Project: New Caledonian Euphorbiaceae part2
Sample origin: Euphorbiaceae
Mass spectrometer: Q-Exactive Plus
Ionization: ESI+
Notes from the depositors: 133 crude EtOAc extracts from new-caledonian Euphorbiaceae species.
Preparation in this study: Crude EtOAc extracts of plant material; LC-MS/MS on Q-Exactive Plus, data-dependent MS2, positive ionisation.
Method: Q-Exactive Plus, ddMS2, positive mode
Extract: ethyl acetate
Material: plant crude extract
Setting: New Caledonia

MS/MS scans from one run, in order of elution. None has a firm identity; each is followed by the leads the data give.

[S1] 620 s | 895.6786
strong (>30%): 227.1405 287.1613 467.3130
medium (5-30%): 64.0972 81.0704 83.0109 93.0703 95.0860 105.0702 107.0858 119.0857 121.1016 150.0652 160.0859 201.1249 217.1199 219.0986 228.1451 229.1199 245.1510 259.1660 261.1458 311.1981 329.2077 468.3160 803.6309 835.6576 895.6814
Small ions: 119.0857 C9H11+, 107.0858 C8H11+, 105.0702 C8H9+, 95.0860 C7H11+, 93.0703 C7H9+, 81.0704 C6H9+. No formula scored well. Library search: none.

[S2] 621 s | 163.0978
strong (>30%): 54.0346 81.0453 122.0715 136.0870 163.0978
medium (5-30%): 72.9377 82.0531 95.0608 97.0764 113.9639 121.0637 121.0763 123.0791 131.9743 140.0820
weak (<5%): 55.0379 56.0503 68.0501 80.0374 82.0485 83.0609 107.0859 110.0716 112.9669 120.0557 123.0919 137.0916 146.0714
Small ions: 136.0870 C7H10N3+, 122.0715 C6H8N3+, 121.0763 C7H9N2+, 95.0608 C5H7N2+, 81.0453 C4H5N2+. No formula scored well. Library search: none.

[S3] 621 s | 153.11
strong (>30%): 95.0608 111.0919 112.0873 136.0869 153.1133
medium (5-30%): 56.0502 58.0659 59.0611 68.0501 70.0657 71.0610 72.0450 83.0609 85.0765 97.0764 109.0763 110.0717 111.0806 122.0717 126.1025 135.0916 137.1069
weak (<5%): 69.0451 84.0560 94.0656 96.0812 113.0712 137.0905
Small ions: 85.0765 C4H9N2+, 71.0610 C3H7N2+, 70.0657 C4H8N+. No formula scored well. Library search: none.

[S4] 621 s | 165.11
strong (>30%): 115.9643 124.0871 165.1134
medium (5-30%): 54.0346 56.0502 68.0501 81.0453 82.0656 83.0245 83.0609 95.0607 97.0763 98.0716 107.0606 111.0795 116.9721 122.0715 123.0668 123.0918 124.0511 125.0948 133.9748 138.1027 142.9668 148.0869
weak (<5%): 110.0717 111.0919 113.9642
Small ions: 98.0716 C4H8N3+, 97.0763 C5H9N2+, 83.0609 C4H7N2+, 82.0656 C5H8N+, 68.0501 C4H6N+. No formula scored well. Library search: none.

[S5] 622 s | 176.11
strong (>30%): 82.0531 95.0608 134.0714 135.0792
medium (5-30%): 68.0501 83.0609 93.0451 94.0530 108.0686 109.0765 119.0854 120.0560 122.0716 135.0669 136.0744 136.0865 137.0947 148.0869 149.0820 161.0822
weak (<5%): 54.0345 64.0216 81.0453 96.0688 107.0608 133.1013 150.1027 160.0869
No formula scored well. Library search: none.

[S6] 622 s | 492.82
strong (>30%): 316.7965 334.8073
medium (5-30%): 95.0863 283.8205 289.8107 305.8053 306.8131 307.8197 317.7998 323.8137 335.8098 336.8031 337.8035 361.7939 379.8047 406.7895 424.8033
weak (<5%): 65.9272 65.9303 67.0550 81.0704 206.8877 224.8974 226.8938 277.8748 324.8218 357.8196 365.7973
Reads as inorganic or metal-containing ion.

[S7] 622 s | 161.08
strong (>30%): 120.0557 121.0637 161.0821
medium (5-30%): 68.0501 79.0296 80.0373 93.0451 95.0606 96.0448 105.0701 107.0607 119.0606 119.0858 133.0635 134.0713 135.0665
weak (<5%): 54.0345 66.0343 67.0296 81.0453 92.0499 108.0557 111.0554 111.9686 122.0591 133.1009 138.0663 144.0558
Small ions: 107.0607 C6H7N2+, 96.0448 C5H6NO+, 95.0606 C5H7N2+, 93.0451 C5H5N2+, 92.0499 C6H6N+, 81.0453 C4H5N2+, 79.0296 C4H3N2+, 68.0501 C4H6N+, 67.0296 C3H3N2+. No formula scored well. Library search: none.

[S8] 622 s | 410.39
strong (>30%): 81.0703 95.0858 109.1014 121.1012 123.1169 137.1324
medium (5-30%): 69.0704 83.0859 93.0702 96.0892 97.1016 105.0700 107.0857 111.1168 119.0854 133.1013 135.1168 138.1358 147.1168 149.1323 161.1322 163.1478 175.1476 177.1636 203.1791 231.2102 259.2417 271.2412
Small ions: 149.1323 C11H17+, 147.1168 C11H15+, 137.1324 C10H17+, 123.1169 C9H15+, 119.0854 C9H11+, 111.1168 C8H15+, 109.1014 C8H13+, 107.0857 C8H11+, 105.0700 C8H9+, 97.1016 C7H13+, 95.0858 C7H11+, 93.0702 C7H9+, 83.0859 C6H11+, 81.0703 C6H9+, 69.0704 C5H9+. No formula scored well. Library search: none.

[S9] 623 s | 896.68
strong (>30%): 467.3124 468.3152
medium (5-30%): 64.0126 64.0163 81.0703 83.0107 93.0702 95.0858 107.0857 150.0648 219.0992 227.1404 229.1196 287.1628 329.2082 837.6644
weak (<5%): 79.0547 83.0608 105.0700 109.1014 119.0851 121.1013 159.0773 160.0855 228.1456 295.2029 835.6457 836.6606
Small ions: 107.0857 C8H11+, 95.0858 C7H11+, 93.0702 C7H9+, 81.0703 C6H9+. No formula scored well. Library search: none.

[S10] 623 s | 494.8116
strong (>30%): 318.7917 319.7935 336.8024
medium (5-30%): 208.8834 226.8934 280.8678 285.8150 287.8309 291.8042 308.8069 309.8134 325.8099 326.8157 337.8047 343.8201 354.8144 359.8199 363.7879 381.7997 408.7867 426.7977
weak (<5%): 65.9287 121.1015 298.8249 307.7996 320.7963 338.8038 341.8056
Reads as inorganic or metal-containing ion.

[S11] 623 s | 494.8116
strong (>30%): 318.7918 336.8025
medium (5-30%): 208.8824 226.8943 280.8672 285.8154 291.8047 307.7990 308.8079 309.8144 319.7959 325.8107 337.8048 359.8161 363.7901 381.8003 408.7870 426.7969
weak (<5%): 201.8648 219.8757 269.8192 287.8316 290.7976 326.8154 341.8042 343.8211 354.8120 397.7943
Reads as inorganic or metal-containing ion.

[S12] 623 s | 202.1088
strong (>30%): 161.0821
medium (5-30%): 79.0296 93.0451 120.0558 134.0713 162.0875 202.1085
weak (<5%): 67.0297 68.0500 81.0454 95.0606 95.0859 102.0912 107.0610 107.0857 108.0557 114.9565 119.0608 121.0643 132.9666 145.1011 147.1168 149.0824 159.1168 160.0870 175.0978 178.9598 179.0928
Small ions: 161.0821 C8H9N4+, 134.0713 C7H8N3+, 120.0558 C6H6N3+, 93.0451 C5H5N2+, 79.0296 C4H3N2+. No formula scored well. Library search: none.

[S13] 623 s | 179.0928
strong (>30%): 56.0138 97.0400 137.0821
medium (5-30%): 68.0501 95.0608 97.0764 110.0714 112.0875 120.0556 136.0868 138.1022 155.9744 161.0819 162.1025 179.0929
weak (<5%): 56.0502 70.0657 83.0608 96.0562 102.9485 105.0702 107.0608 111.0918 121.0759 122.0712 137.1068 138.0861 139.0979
Small ions: 137.0821 C6H9N4+, 136.0868 C7H10N3+, 120.0556 C6H6N3+, 112.0875 C5H10N3+, 110.0714 C5H8N3+, 97.0764 C5H9N2+, 97.0400 C4H5N2O+, 95.0608 C5H7N2+, 68.0501 C4H6N+. No formula scored well. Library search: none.

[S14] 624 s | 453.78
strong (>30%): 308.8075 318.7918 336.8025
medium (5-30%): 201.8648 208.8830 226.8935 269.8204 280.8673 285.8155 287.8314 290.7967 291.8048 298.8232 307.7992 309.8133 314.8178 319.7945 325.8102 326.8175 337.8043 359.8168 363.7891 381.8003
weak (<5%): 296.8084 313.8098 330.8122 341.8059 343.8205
Reads as inorganic or metal-containing ion.

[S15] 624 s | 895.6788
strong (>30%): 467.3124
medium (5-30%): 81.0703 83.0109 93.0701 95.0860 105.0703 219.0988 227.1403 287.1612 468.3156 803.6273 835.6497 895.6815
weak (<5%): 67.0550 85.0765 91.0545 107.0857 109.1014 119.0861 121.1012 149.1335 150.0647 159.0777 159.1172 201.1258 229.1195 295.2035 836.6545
Small ions: 105.0703 C8H9+, 95.0860 C7H11+, 93.0701 C7H9+, 81.0703 C6H9+. No formula scored well. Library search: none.

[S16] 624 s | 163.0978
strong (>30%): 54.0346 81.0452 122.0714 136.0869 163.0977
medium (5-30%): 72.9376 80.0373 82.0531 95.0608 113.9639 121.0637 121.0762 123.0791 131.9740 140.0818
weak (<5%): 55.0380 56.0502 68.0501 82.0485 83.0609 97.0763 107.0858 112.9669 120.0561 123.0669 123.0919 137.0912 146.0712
Small ions: 136.0869 C7H10N3+, 122.0714 C6H8N3+, 121.0762 C7H9N2+, 95.0608 C5H7N2+, 81.0452 C4H5N2+. No formula scored well. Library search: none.

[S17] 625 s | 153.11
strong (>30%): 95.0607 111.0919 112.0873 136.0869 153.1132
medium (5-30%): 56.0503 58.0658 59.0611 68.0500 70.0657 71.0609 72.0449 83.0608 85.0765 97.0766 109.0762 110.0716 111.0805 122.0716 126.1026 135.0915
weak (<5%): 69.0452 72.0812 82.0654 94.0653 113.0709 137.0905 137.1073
Small ions: 85.0765 C4H9N2+, 71.0609 C3H7N2+, 70.0657 C4H8N+. No formula scored well. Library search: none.

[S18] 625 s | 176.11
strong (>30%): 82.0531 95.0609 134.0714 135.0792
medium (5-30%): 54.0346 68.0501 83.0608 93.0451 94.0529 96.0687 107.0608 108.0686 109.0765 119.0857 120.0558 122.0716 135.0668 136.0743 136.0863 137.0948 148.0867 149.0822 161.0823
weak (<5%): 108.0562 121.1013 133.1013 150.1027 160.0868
No formula scored well. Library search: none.

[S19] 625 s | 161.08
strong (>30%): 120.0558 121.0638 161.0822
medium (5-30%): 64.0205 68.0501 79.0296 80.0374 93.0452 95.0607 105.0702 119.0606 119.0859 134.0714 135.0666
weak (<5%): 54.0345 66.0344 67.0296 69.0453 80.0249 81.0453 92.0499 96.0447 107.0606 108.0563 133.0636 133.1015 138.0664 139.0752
Small ions: 107.0606 C6H7N2+, 96.0447 C5H6NO+, 95.0607 C5H7N2+, 93.0452 C5H5N2+, 81.0453 C4H5N2+, 79.0296 C4H3N2+, 68.0501 C4H6N+, 67.0296 C3H3N2+. No formula scored well. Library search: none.
